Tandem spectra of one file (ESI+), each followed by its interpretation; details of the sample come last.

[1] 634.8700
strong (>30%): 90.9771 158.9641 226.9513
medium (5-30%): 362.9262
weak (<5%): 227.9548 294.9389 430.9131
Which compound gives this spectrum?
Likely inorganic or metal-containing ion. Eluted at 7.8 min.

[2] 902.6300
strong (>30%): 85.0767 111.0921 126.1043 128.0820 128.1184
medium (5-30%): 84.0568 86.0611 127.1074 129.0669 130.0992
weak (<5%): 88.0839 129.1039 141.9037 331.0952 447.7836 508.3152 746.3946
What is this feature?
Low-mass fragments fit 128.1184 C6H14N3+, 128.0820 C5H10N3O+, 111.0921 C6H11N2+, 86.0611 C4H8NO+, 85.0767 C4H9N2+. No confident formula. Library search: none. Eluted at 6.3 min.

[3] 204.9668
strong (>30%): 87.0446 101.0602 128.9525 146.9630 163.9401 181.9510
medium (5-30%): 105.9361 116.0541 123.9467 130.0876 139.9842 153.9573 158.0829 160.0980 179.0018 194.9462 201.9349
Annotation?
Likely inorganic or metal-containing ion. Eluted at 8.5 min.

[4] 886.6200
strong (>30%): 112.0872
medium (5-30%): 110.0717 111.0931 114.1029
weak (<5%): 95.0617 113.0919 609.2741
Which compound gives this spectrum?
Low-mass fragments fit 114.1029 C5H12N3+, 112.0872 C5H10N3+. No confident formula. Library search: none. Eluted at 6.3 min.

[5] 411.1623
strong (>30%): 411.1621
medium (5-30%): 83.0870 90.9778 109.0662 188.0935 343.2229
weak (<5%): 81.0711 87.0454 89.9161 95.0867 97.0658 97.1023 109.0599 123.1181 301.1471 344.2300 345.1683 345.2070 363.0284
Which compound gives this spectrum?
Low-mass fragments fit 97.1023 C7H13+, 97.0658 C6H9O+. No confident formula. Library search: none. Eluted at 7.3 min.

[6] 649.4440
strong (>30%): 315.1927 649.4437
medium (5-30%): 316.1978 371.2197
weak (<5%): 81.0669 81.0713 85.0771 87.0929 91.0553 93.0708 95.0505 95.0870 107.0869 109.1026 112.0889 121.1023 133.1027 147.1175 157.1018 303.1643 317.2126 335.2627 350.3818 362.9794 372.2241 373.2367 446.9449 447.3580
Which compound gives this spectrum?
Ion formula probably C39H62NaO6+. Eluted at 6.1 min.
Peak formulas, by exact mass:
93.0708 C7H9+
315.1927 C18H28NaO3+
371.2197 C21H32NaO4+
649.4437 C39H62NaO6+ (precursor)

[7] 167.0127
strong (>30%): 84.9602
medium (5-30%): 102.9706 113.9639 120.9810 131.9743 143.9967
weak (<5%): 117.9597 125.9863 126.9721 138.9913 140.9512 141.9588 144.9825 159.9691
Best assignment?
Likely inorganic or metal-containing ion. Eluted at 7.8 min.

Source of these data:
Sample origin: Zea mays
Acquired on: Q-Exactive
Method: Q-Exactive LC-MS/MS
Data set: 3D-Maize I
Accession: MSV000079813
